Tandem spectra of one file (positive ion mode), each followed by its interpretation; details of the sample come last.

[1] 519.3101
strong (>30%): 271.0599
medium (5-30%): 466.2623 [C25H40NO5S+ (2 H2O + NH3 lost)]
weak (<5%): 126.0220 281.2270
ID: Ion C25H47N2O7S+, likely [M+NH4]+ of C25H43NO7S; structure open. This scan alone may not settle the call. The spectrum may be mixed. Observed at 10.2 min. CE 30.
Possible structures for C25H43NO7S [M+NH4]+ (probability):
  CC(CC(=O)NCCS(=O)(=O)O)C1CCC2C3C(O)C(O)C4CC(O)CCC4(C)C3CCC12C (in silico) (0.12)
  CC(CC(=O)NCCS(=O)(=O)O)C1CCC2C3C(O)CC4CC(O)CCC4(C)C3CC(O)C12C (0.04)
  not listed (0.84)

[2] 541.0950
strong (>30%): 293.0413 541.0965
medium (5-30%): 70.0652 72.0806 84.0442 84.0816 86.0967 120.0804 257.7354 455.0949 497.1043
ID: Precursor loses CO2 to 497.1043, C3H2O3 to 455.0949. Small ions: 120.0804 C8H10N+, 86.0967 C5H12N+, 84.0442 C4H6NO+, 72.0806 C4H10N+, 70.0652 C4H8N+. Possible markers: 86.0967 (leucine or isoleucine immonium), 70.0652 (proline immonium). Observed at 10.3 min. CE 30.

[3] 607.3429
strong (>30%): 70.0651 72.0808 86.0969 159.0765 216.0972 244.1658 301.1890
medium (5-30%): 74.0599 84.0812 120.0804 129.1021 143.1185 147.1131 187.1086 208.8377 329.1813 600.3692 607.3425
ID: Small ions: 159.0765 C6H11N2O3+, 147.1131 C6H15N2O2+, 143.1185 C7H15N2O+, 129.1021 C6H13N2O+, 120.0804 C8H10N+, 86.0969 C5H12N+, 84.0812 C5H10N+, 74.0599 C3H8NO+, 72.0808 C4H10N+, 70.0651 C4H8N+. Possible markers: 120.0804 (phenylalanine immonium), 86.0969 (leucine or isoleucine immonium), 84.0812 (lysine or pipecolate immonium). Ranked ion formulas (unconfirmed): C27H48N6NaO8+ (91% of fragment height). Observed at 10.3 min. CE 30.

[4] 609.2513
strong (>30%): 209.1325 333.2211 476.2468 494.2577 512.2681 [C26H42NO7S+ (H3NO3S lost)]
medium (5-30%): 70.0652 [C4H8N+] 86.0968 [C5H12N+] 126.0218 [C2H8NO3S+] 145.0288 [C9H5O2+] 177.0549 [C10H9O3+] 227.1425 [C16H19O+] 315.2112 351.2315 458.2366 529.2939 [C26H45N2O7S+ (SO3 lost)]
weak (<5%): 84.0813 119.0854 199.1484
ID: Best ion formula, uncertain: C26H45N2O10S2+. Observed at 10.3 min. CE 30.
Possible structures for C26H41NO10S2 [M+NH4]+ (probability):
  CC(CCC(=O)NCCS(=O)(=O)O)C1CCC2C3C(=O)CC4CC(=O)CCC4(C)C3CC(OS(=O)(=O)O)C12C (in silico) (0.11)
  CC(CCC(=O)NCCS(=O)(=O)O)C1CCC2C3C(OS(=O)(=O)O)CC4=CC(=O)CCC4(C)C3CC(O)C12C (in silico) (0.04)
  not listed (0.85)

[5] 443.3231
strong (>30%): 72.0808 [C4H10N+] 86.0968 [C5H12N+] 185.1654 [C10H21N2O+] 213.1598 [C11H21N2O2+] 231.1709 [C11H23N2O3+] 245.1860 [C12H25N2O3+] 261.1259 345.1843
medium (5-30%): 57.0702 [C4H9+] 70.0653 [C4H8N+] 84.0814 [C5H10N+] 132.0480 159.0595 171.1491 [C9H19N2O+] 184.0967 [C9H14NO3+] 199.1432 312.2275 [C16H30N3O3+] 359.1042
ID: Ion C22H43N4O5+, likely [M+H]+ of C22H42N4O5; structure open. Observed at 10.3 min. CE 30.

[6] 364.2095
strong (>30%): 364.2095 [C18H31NNaO5+ (precursor)]
medium (5-30%): 346.1993 [C18H29NNaO4+ (H2O lost)]
weak (<5%): 70.0650 [C4H8N+] 86.0969 [C5H12N+] 115.1421 144.8232 180.2253 233.1147 [C12H18NaO3+] 251.1241
ID: Ion C18H31NNaO5+, likely [M+Na]+ of C18H31NO5; structure open. Observed at 10.3 min. CE 30.

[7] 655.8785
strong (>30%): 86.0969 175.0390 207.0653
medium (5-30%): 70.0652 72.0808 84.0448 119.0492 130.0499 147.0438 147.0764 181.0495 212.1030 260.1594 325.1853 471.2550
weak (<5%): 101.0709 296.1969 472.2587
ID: Small ions: 147.0764 C5H11N2O3+, 130.0499 C5H8NO3+, 86.0969 C5H12N+, 84.0448 C4H6NO+, 72.0808 C4H10N+, 70.0652 C4H8N+. Possible markers: 86.0969 (leucine or isoleucine immonium). The spectrum may be mixed. Observed at 10.3 min. CE 30.

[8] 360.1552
strong (>30%): 170.0601 [C11H8NO+]
medium (5-30%): 215.0819 [C12H11N2O2+] 287.1388 [C16H19N2O3+ (C2H3NO2 lost)]
weak (<5%): 86.0967 130.0651 169.0762 208.1566 360.1541 [C18H22N3O5+ (precursor)]
ID: Best ion formula, uncertain: C18H22N3O5+. This scan alone may not settle the call. Observed at 10.3 min. CE 30.

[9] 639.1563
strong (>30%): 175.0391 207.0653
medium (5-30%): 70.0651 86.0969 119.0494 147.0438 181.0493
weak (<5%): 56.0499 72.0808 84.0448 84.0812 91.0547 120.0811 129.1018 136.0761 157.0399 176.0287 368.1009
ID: Small ions: 86.0969 C5H12N+, 70.0651 C4H8N+. Observed at 10.3 min. CE 30.

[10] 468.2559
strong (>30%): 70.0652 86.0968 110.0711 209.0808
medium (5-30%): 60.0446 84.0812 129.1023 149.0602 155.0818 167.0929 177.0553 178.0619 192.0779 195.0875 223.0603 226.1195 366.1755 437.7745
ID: Small ions: 167.0929 C7H11N4O+, 155.0818 C7H11N2O2+, 129.1023 C6H13N2O+, 110.0711 C5H8N3+, 86.0968 C5H12N+, 84.0812 C5H10N+, 70.0652 C4H8N+, 60.0446 C2H6NO+. Possible markers: 110.0711 (histidine immonium), 86.0968 (leucine or isoleucine immonium), 70.0652 (proline immonium). The spectrum may be mixed. Observed at 10.3 min. CE 30.

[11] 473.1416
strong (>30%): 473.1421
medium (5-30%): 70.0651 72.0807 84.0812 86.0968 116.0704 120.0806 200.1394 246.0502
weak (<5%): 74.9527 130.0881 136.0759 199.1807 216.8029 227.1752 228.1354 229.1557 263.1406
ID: Small ions: 136.0759 C8H10NO+, 120.0806 C8H10N+, 116.0704 C5H10NO2+, 86.0968 C5H12N+, 84.0812 C5H10N+, 72.0807 C4H10N+, 70.0651 C4H8N+. Possible markers: 120.0806 (phenylalanine immonium), 86.0968 (leucine or isoleucine immonium), 84.0812 (lysine or pipecolate immonium). Observed at 10.3 min. CE 30.

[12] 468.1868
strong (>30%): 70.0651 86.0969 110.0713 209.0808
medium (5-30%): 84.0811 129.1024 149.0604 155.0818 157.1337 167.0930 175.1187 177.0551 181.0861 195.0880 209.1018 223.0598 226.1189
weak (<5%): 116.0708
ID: Small ions: 167.0930 C7H11N4O+, 157.1337 C8H17N2O+, 155.0818 C7H11N2O2+, 129.1024 C6H13N2O+, 110.0713 C5H8N3+, 86.0969 C5H12N+, 84.0811 C5H10N+, 70.0651 C4H8N+. Possible markers: 110.0713 (histidine immonium), 86.0969 (leucine or isoleucine immonium), 70.0651 (proline immonium). The spectrum may be mixed. Observed at 10.4 min. CE 30.

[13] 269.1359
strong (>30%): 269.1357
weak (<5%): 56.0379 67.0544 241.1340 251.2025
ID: The ion is C12H22NaO5+. This ion alone may not settle the call. Observed at 10.4 min. CE 30.

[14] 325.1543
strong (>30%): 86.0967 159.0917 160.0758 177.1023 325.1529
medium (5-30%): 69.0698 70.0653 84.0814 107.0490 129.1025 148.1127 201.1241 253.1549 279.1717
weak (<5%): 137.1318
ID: Ranked ion formulas (unconfirmed): C19H21N2O3+ (93% of fragment height). Top candidate: [M+H]+ of C19H20N2O3. Under C19H21N2O3+: fragments: 177.1023 C10H13N2O+, 160.0758 C10H10NO+, 159.0917 C10H11N2+, 148.1127 C10H14N+, 129.1025 C6H13N2O+, 107.0490 C7H7O+, 86.0967 C5H12N+, 84.0814 C5H10N+, 70.0653 C4H8N+, 69.0698 C5H9+. Observed at 10.4 min. CE 30.

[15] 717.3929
strong (>30%): 70.0652 [C4H8N+] 101.0711 [C4H9N2O+] 143.1180 [C7H15N2O+] 169.1336 [C9H17N2O+] 272.1604 [C12H22N3O4+] 299.1715 [C13H23N4O4+] 419.2289 446.2397
medium (5-30%): 72.0808 [C4H10N+] 84.0447 [C4H6NO+] 86.0968 [C5H12N+] 120.0806 [C8H10N+] 171.1129 [C8H15N2O2+] 197.1287 [C10H17N2O2+] 231.1130 [C13H15N2O2+] 418.2458 [C21H32N5O4+] 543.2932 [C27H39N6O6+] 717.3884 [C34H53N8O9+ (precursor)]
ID: Ion C34H53N8O9+, likely [M+H]+ of C34H52N8O9; structure open. Observed at 10.4 min. CE 30.

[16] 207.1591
strong (>30%): 89.0601 [C4H9O2+] 147.0444 175.0389
medium (5-30%): 55.0544 [C4H7+] 57.0701 [C4H9+] 91.0539 [C7H7+] 101.0958 [C6H13O+] 119.0490 133.0861 [C6H13O3+ (C4H10O lost)] 151.0965 [C6H15O4+ (C4H8 lost)] 155.9772 183.9713 192.0409
weak (<5%): 73.0648 [C4H9O+] 165.0893
ID: Tentatively Triethylene glycol monobutyl ether, CCCCOCCOCCOCCO (C10H22O4, [M+H]+). Class: Organooxygen compounds. Observed at 10.4 min. CE 30.
Possible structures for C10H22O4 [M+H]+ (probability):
  Triethylene glycol monobutyl ether, CCCCOCCOCCOCCO (0.53)
  not listed (0.47)

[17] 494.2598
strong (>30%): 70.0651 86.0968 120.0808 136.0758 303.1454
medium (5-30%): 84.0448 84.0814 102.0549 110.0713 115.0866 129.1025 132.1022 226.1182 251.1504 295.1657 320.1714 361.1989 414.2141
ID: Small ions: 136.0758 C8H10NO+, 132.1022 C6H14NO2+, 129.1025 C6H13N2O+, 120.0808 C8H10N+, 115.0866 C5H11N2O+, 110.0713 C5H8N3+, 102.0549 C4H8NO2+, 86.0968 C5H12N+, 84.0814 C5H10N+, 84.0448 C4H6NO+, 70.0651 C4H8N+. Possible markers: 136.0758 (tyrosine immonium), 120.0808 (phenylalanine immonium), 110.0713 (histidine immonium). The spectrum may be mixed. Observed at 10.4 min. CE 30.

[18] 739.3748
strong (>30%): 739.3751 [C34H52N8NaO9+ (precursor)]
medium (5-30%): 70.0651 [C4H8N+] 86.0968 [C5H12N+] 293.1589 440.2260 441.2118 583.2866 636.3499
weak (<5%): 72.0806 [C4H10N+] 84.0813 [C5H10N+] 110.0708 [C5H8N3+] 294.1434 321.1543 338.1838 [C18H25N3NaO2+] 339.1649 572.3017 [C22H43N7NaO9+] 682.3533 [C32H49N7NaO8+ (C2H3NO lost)] 704.3326
ID: Best ion formula, uncertain: C34H52N8NaO9+. This ion alone may not settle the call. Observed at 10.4 min. CE 30.

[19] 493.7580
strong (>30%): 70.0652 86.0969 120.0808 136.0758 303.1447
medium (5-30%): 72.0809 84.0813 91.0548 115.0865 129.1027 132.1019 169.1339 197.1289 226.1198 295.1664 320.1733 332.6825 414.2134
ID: Small ions: 169.1339 C9H17N2O+, 136.0758 C8H10NO+, 132.1019 C6H14NO2+, 129.1027 C6H13N2O+, 120.0808 C8H10N+, 115.0865 C5H11N2O+, 86.0969 C5H12N+, 84.0813 C5H10N+, 72.0809 C4H10N+, 70.0652 C4H8N+. Possible markers: 136.0758 (tyrosine immonium), 120.0808 (phenylalanine immonium), 86.0969 (leucine or isoleucine immonium). Observed at 10.4 min. CE 30.

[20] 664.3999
strong (>30%): 466.2647 [C20H37N5NaO6+] 664.4021 [C30H55N7NaO8+ (precursor)]
medium (5-30%): 70.0652 [C4H8N+] 72.0807 [C4H10N+] 86.0968 [C5H12N+] 420.2607 519.3244 565.3291
weak (<5%): 84.0814 [C5H10N+] 129.1024 [C6H13N2O+] 169.0590 [C5H10N2NaO3+] 292.2012 338.2062 449.2350 [C17H33N6O8+]
ID: Ion C30H55N7NaO8+, likely [M+Na]+ of C30H55N7O8; structure open. This ion alone may not settle the call. Observed at 10.4 min. CE 30.

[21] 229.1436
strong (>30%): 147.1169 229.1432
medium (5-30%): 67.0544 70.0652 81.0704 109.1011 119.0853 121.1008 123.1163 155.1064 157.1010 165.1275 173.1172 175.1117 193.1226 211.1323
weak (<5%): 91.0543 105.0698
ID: Precursor loses H2O to 211.1323, 2 H2O to 193.1226, 3 H2O to 175.1117, CH2O2 + H2O to 165.1275. Small ions: 173.1172 C9H17O3+, 165.1275 C11H17O+, 155.1064 C9H15O2+, 121.1008 C9H13+, 109.1011 C8H13+, 81.0704 C6H9+, 70.0652 C4H8N+, 67.0544 C5H7+. Possible markers: 70.0652 (proline immonium). Observed at 10.4 min. CE 30.

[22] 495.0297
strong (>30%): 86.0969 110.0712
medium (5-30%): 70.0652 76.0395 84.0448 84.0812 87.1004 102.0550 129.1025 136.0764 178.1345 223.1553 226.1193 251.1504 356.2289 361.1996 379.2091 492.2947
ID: Small ions: 129.1025 C6H13N2O+, 110.0712 C5H8N3+, 102.0550 C4H8NO2+, 86.0969 C5H12N+, 84.0812 C5H10N+, 84.0448 C4H6NO+, 76.0395 C2H6NO2+, 70.0652 C4H8N+. Possible markers: 110.0712 (histidine immonium), 86.0969 (leucine or isoleucine immonium), 84.0812 (lysine or pipecolate immonium). The spectrum may be mixed. Observed at 10.4 min. CE 30.

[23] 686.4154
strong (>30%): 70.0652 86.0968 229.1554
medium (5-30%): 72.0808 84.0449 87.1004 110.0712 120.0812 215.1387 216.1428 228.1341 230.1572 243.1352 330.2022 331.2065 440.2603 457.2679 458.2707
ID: Ion C32H57N6O10+, likely [M+H]+ of C32H56N6O10; structure open. The selected precursor is its M+1 isotope peak. Observed at 10.4 min. CE 30.

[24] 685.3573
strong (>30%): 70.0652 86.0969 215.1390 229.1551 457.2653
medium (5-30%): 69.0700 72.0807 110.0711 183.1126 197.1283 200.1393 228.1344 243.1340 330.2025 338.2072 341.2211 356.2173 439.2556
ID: Small ions: 110.0711 C5H8N3+, 86.0969 C5H12N+, 72.0807 C4H10N+, 70.0652 C4H8N+, 69.0700 C5H9+. Possible markers: 110.0711 (histidine immonium), 86.0969 (leucine or isoleucine immonium), 70.0652 (proline immonium). The spectrum may be mixed. Observed at 10.4 min. CE 30.

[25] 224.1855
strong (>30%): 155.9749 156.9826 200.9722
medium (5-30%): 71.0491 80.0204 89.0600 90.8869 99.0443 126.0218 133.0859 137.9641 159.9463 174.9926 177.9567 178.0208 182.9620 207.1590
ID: The ion is C10H26NO4+. Some main peaks are unassigned, so the spectrum may be mixed. The spectrum may be mixed. Observed at 10.4 min. CE 30.

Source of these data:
Acquired on: Thermo Q Exactive Orbitrap
Preparation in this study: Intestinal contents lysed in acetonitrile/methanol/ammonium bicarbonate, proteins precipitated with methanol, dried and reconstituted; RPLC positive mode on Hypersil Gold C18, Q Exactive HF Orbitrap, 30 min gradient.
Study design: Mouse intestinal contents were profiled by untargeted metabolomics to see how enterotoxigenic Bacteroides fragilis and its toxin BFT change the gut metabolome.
Run type: pooled QC
Sample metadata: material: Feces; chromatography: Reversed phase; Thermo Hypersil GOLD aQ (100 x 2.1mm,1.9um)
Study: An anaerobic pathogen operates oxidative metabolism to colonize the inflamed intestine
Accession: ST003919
